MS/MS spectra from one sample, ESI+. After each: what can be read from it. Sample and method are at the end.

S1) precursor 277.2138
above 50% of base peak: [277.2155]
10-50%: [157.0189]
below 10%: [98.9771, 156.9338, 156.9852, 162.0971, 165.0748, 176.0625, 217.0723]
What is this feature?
The ion is C16H30NaO2+. This ion alone may not settle the call. tR 2.2 min.

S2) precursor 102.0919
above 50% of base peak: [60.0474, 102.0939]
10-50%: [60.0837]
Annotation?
Tentative composition C5H12NO+. tR 2.2 min.

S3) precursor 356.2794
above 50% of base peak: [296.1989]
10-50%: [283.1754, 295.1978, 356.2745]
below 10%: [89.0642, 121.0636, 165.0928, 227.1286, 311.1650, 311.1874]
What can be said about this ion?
Tentatively CC(C)(C)CC(C)(C)c1ccc(OCCOCCOCCO)cc1 (C20H34O4, [M+NH4]+). A better scan would help confirm this. Estimated probability 0.63. tR 2.3 min.
Fragment ions: 296.1989 C17H28O4+•; 227.1286 C12H19O4+
Candidates for C20H34O4 [M+NH4]+, with the chance of each: 0.63 CC(C)(C)CC(C)(C)c1ccc(OCCOCCOCCO)cc1; 0.37 not listed

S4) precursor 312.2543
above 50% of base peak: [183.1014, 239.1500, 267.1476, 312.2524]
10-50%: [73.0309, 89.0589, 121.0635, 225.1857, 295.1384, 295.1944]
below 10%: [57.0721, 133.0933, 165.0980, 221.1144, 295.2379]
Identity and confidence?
Tentatively NP-40, CC(C)(C)CC(C)(C)c1ccc(OCCOCCO)cc1 or a related isomer (C18H30O3, [M+NH4]+). tR 2.3 min.

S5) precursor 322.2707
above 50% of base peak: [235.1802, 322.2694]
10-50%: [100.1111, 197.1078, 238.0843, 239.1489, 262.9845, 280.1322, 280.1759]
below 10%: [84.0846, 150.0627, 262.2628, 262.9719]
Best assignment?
Tentative composition C18H37NNaO2+. This ion alone may not settle the call. tR 2.3 min.

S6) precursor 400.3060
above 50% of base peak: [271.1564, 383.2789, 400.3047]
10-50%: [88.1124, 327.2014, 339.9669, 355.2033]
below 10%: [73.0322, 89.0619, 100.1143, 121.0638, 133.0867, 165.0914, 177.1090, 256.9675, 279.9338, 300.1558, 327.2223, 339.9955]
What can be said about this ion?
Tentative composition C22H42NO5+. A better scan would help confirm this. tR 2.3 min.

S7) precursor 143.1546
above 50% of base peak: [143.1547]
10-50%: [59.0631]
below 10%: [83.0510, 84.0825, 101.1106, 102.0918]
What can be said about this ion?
Tentative composition C8H19N2+. A better scan would help confirm this. tR 2.3 min.

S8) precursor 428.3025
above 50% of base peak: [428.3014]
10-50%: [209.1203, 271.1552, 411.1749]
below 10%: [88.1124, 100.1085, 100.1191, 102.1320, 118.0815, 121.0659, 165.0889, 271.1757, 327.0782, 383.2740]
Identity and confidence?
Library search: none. Formula: undetermined. Small ions: 121.0659 C8H9O+, 88.1124 C5H14N+. tR 2.3 min.

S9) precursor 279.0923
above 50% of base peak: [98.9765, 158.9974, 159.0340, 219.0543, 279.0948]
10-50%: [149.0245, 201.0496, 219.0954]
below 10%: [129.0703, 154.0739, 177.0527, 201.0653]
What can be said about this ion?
Reads as metal adduct ion. Estimated probability 0.62. tR 2.4 min.

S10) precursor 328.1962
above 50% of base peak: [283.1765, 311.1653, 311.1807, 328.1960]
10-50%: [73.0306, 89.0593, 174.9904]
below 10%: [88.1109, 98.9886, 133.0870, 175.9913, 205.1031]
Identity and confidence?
Tentative composition C13H30NO8+. A better scan would help confirm this. tR 2.4 min.

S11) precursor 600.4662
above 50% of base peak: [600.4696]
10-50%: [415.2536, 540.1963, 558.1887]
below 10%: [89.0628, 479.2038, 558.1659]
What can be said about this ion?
Tentatively Polidocanol, CCCCCCCCCCCCOCCOCCOCCOCCOCCOCCOCCOCCOCCO or a related isomer (C30H62O10, [M+NH4]+). tR 2.4 min.

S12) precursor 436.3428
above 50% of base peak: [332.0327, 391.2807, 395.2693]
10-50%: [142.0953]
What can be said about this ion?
The ion is C26H46NO4+. A better scan would help confirm this. tR 2.5 min.

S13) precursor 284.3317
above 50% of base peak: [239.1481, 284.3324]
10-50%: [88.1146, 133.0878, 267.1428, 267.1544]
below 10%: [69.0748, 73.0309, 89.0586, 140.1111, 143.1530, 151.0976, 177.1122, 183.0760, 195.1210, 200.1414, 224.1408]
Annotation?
Tentative composition C19H42N+. The call may need more than this one scan. tR 2.5 min.

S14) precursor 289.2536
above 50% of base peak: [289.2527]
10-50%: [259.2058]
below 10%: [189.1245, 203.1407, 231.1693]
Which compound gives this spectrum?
Tentative composition C20H33O+. A better scan would help confirm this. tR 2.5 min.

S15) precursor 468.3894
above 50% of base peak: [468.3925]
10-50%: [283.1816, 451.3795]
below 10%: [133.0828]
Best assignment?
Tentative composition C24H54NO7+. A better scan would help confirm this. tR 2.5 min.

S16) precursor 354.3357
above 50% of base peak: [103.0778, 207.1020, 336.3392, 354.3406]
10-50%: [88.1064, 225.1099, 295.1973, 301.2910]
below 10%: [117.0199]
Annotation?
Tentative composition C22H44NO2+. A better scan would help confirm this. tR 2.5 min.

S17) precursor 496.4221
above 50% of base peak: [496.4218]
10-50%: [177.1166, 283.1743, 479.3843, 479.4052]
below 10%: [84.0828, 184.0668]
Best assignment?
Tentative composition C26H58NO7+. tR 2.6 min.

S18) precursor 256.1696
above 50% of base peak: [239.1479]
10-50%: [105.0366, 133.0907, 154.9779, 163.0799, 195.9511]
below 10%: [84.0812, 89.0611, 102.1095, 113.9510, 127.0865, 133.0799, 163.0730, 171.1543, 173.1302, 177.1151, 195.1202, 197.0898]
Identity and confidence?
Tentative composition C17H22NO+. The call may need more than this one scan. Much of the strong signal is not assigned to this ion. tR 2.6 min.

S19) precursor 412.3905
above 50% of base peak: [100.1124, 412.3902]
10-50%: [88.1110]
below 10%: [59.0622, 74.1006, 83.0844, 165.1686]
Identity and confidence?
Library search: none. Tentative formulas, best first: C29H50N+, score 0.11. Small ions: 100.1124 C6H14N+. tR 2.6 min.

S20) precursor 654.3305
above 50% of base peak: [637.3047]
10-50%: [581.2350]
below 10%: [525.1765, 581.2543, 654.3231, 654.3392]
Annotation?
Tentatively CC(C)(C)c1ccc(OP2(=O)OCC3(CO2)COP(=O)(Oc2ccc(C(C)(C)C)cc2C(C)(C)C)OC3)c(C(C)(C)C)c1 (C33H50O8P2, [M+NH4]+). A better scan would help confirm this. Estimated probability 0.55. tR 2.7 min.
Fragment ions: 654.3392 C33H54NO8P2+ (precursor); 637.3047 C33H51O8P2+
Candidates for C33H50O8P2 [M+NH4]+, with the chance of each: 0.55 CC(C)(C)c1ccc(OP2(=O)OCC3(CO2)COP(=O)(Oc2ccc(C(C)(C)C)cc2C(C)(C)C)OC3)c(C(C)(C)C)c1; 0.45 not listed

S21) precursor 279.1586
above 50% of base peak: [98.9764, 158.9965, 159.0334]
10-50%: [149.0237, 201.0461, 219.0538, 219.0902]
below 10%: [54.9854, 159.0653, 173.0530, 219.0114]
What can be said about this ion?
Reads as calcium adduct ion (CaC10H27N2O4+). Estimated probability 0.73. tR 2.7 min.

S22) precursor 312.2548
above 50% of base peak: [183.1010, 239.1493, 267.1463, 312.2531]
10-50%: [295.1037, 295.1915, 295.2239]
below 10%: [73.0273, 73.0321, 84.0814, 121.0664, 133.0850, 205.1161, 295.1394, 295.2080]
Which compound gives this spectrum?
Tentatively NP-40, CC(C)(C)CC(C)(C)c1ccc(OCCOCCO)cc1 or a related isomer (C18H30O3, [M+NH4]+). tR 2.7 min.

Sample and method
Species: Homo sapiens
Material: subcutaneous adipose tissue
Treatment: one hour after acute exercise
Method: QTOF positive mode
Project: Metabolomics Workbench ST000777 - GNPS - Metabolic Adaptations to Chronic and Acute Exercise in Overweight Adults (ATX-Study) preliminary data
